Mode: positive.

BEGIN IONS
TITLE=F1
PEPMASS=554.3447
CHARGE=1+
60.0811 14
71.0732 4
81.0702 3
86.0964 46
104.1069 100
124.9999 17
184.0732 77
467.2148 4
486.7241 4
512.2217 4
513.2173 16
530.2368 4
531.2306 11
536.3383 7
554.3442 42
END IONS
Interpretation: A weak lead: PC 18:0;O, C26H52NO9P, [M+H]+. tR 5.8 min.

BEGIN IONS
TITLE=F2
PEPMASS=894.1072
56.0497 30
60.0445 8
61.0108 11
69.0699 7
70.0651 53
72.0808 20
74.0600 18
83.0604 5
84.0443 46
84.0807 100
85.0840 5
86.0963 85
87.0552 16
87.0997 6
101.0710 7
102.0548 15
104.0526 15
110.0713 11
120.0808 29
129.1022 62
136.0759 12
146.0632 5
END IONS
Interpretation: Low-mass fragments fit 86.0963 C5H12N+, 84.0807 C5H10N+, 84.0443 C4H6NO+, 70.0651 C4H8N+, 56.0497 C3H6N+. No formula scored well. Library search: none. tR 5.9 min.

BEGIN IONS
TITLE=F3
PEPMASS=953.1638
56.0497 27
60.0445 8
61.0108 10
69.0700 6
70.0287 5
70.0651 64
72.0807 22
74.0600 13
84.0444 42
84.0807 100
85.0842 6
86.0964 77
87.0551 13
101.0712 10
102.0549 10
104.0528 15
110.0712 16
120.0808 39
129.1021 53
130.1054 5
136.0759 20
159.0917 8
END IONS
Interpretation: Low-mass fragments fit 86.0964 C5H12N+, 84.0807 C5H10N+, 84.0444 C4H6NO+, 70.0651 C4H8N+, 56.0497 C3H6N+. No formula scored well. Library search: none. tR 5.9 min.

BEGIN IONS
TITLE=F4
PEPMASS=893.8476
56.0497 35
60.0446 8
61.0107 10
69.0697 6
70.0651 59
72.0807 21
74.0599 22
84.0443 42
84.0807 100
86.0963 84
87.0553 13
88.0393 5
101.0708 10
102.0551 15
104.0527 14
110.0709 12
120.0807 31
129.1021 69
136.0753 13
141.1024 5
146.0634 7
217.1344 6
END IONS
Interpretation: Low-mass fragments fit 86.0963 C5H12N+, 84.0807 C5H10N+, 84.0443 C4H6NO+, 70.0651 C4H8N+, 56.0497 C3H6N+. No formula scored well. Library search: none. tR 5.8 min.

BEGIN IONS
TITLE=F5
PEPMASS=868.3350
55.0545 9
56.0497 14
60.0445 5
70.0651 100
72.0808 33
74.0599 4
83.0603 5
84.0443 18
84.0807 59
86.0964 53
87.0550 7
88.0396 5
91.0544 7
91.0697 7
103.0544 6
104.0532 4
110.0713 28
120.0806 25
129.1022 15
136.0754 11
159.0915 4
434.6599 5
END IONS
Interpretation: Low-mass fragments fit 110.0713 C5H8N3+, 86.0964 C5H12N+, 84.0807 C5H10N+, 72.0808 C4H10N+, 70.0651 C4H8N+. No formula scored well. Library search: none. tR 5.9 min.

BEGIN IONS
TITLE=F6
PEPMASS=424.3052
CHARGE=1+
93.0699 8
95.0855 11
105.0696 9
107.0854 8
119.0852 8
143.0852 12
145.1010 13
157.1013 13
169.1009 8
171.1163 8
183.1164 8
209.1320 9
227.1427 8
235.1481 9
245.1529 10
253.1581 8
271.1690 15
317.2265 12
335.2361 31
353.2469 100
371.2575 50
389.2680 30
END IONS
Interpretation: Losses from the precursor: H2O + NH3 to 389.2680. [M+NH4]+ of C24H38O5; best candidate, uncertain: 7-Ketodeoxycholic acid, CC(CCC(=O)O)C1CCC2C3C(=O)CC4CC(O)CCC4(C)C3CC(O)C12C. Likely class: Steroids and steroid derivatives. tR 5.8 min.
Ranked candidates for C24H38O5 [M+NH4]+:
- 7-Ketodeoxycholic acid, CC(CCC(=O)O)C1CCC2C3C(=O)CC4CC(O)CCC4(C)C3CC(O)C12C (0.64)
- something else (0.36)

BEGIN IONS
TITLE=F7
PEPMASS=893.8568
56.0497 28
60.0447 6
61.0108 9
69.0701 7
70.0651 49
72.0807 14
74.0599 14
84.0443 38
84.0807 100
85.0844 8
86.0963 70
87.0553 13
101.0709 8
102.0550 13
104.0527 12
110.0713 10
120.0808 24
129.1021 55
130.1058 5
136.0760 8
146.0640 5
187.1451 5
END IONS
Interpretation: Low-mass fragments fit 86.0963 C5H12N+, 84.0807 C5H10N+, 84.0443 C4H6NO+, 70.0651 C4H8N+, 56.0497 C3H6N+. No formula scored well. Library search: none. tR 5.9 min.

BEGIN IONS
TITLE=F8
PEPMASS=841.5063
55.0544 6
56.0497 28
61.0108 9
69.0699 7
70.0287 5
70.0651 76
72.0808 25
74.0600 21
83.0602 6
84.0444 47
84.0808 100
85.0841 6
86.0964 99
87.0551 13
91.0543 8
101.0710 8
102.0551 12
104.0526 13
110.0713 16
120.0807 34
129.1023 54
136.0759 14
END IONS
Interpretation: Low-mass fragments fit 86.0964 C5H12N+, 84.0808 C5H10N+, 84.0444 C4H6NO+, 70.0651 C4H8N+, 56.0497 C3H6N+. No formula scored well. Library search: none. tR 5.9 min.

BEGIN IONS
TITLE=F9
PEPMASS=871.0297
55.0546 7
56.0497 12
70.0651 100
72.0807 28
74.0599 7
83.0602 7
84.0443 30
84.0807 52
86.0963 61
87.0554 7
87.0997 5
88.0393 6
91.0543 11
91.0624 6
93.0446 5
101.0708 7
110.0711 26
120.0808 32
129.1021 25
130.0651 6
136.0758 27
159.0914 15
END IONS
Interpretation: Low-mass fragments fit 86.0963 C5H12N+, 84.0807 C5H10N+, 84.0443 C4H6NO+, 72.0807 C4H10N+, 70.0651 C4H8N+. No formula scored well. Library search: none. tR 5.9 min.

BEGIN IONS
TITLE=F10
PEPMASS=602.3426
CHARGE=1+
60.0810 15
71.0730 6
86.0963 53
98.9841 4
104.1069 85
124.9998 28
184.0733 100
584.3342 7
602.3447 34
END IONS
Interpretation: Likely the lipid PC 22:4;O (C30H52NO9P, [M+H]+). tR 5.8 min.

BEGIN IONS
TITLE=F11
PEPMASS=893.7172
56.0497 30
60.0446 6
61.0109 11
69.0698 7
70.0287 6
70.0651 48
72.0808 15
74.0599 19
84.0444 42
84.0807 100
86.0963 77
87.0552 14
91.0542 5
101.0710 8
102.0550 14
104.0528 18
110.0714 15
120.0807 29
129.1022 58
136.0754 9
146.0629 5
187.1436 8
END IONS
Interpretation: Low-mass fragments fit 86.0963 C5H12N+, 84.0807 C5H10N+, 84.0444 C4H6NO+, 70.0651 C4H8N+, 56.0497 C3H6N+. No formula scored well. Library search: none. tR 5.9 min.

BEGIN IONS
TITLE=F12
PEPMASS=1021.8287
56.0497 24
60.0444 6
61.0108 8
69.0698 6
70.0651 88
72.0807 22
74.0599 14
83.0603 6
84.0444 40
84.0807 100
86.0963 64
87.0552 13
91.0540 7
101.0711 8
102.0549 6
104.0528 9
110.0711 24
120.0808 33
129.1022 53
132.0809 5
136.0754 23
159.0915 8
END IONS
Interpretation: Low-mass fragments fit 110.0711 C5H8N3+, 86.0963 C5H12N+, 84.0807 C5H10N+, 84.0444 C4H6NO+, 70.0651 C4H8N+. No formula scored well. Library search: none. tR 5.9 min.

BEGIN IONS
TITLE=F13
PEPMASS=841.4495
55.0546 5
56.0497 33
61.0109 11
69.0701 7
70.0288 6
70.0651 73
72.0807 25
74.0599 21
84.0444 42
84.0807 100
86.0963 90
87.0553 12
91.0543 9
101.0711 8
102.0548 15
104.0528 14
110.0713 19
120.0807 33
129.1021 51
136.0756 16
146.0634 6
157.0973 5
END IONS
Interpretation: Low-mass fragments fit 86.0963 C5H12N+, 84.0807 C5H10N+, 84.0444 C4H6NO+, 70.0651 C4H8N+, 56.0497 C3H6N+. No formula scored well. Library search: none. tR 5.9 min.

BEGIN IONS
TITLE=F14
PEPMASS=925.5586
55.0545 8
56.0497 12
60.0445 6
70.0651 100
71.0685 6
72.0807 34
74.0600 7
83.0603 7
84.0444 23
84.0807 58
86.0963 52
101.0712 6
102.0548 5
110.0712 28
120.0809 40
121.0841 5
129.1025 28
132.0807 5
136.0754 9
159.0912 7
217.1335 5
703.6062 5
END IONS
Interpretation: Low-mass fragments fit 110.0712 C5H8N3+, 86.0963 C5H12N+, 84.0807 C5H10N+, 72.0807 C4H10N+, 70.0651 C4H8N+. No formula scored well. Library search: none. tR 5.9 min.

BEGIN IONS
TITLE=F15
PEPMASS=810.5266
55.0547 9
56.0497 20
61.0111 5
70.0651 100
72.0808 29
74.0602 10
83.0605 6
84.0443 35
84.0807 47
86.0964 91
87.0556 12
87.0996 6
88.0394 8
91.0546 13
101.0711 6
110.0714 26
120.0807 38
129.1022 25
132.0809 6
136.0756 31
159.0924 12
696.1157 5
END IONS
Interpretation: Low-mass fragments fit 136.0756 C8H10NO+, 86.0964 C5H12N+, 84.0807 C5H10N+, 84.0443 C4H6NO+, 70.0651 C4H8N+. No formula scored well. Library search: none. tR 5.9 min.

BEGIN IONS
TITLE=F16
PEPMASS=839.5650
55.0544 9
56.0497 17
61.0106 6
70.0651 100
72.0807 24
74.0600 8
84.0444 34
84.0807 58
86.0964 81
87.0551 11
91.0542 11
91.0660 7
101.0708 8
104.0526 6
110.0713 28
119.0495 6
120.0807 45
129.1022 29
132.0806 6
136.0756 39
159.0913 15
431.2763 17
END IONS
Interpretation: Low-mass fragments fit 136.0756 C8H10NO+, 86.0964 C5H12N+, 84.0807 C5H10N+, 84.0444 C4H6NO+, 70.0651 C4H8N+. No formula scored well. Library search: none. tR 5.8 min.

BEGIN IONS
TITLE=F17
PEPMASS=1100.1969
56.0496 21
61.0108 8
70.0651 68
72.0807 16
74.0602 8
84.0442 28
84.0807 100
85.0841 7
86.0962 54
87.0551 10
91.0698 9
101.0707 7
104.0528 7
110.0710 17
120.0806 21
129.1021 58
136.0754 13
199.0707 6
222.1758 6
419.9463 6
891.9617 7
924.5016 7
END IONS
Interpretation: Low-mass fragments fit 86.0962 C5H12N+, 84.0807 C5H10N+, 84.0442 C4H6NO+, 70.0651 C4H8N+, 56.0496 C3H6N+. No formula scored well. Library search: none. tR 5.9 min.

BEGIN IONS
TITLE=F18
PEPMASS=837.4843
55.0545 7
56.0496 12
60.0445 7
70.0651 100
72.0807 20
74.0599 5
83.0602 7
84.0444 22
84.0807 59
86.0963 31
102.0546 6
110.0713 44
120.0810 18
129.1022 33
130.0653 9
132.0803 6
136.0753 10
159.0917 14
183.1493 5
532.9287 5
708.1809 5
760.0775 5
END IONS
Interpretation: Low-mass fragments fit 110.0713 C5H8N3+, 86.0963 C5H12N+, 84.0807 C5H10N+, 84.0444 C4H6NO+, 70.0651 C4H8N+. No formula scored well. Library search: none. tR 5.9 min.

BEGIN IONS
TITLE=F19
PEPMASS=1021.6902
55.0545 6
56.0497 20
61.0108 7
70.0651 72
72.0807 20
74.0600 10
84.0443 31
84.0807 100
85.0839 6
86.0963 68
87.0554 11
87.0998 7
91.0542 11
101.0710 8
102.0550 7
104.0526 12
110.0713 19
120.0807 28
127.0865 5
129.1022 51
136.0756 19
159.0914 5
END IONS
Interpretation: Ion formula probably C54H98N2NaO14+. This ion alone may not settle the call. tR 5.9 min.

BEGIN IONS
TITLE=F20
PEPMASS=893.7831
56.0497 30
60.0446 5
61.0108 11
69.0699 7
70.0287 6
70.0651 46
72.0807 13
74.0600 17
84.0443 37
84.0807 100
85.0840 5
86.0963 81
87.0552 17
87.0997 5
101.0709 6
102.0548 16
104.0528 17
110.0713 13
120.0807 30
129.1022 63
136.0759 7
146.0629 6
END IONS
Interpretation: Low-mass fragments fit 86.0963 C5H12N+, 84.0807 C5H10N+, 84.0443 C4H6NO+, 70.0651 C4H8N+, 56.0497 C3H6N+. No formula scored well. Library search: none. tR 5.9 min.

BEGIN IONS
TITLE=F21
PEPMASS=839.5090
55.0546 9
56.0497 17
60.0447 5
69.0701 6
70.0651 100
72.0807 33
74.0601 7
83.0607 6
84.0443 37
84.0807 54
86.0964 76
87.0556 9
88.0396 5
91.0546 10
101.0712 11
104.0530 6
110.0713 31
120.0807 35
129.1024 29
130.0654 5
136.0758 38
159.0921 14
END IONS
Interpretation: Low-mass fragments fit 136.0758 C8H10NO+, 86.0964 C5H12N+, 84.0807 C5H10N+, 84.0443 C4H6NO+, 70.0651 C4H8N+. No formula scored well. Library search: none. tR 5.9 min.

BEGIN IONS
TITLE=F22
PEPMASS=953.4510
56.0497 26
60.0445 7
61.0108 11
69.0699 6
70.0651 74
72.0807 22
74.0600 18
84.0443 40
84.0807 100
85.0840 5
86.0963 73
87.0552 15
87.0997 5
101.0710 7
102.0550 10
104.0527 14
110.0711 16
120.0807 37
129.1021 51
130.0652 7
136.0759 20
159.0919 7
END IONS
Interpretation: Low-mass fragments fit 86.0963 C5H12N+, 84.0807 C5H10N+, 84.0443 C4H6NO+, 70.0651 C4H8N+, 56.0497 C3H6N+. No formula scored well. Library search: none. tR 5.8 min.

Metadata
Organism or sample type: Mus musculus
Acquired on: Q Exactive
Extract: 70% methanol
Genotype: Baat knockout
Material: liver
Dataset: BAAT knockout mouse metabolome
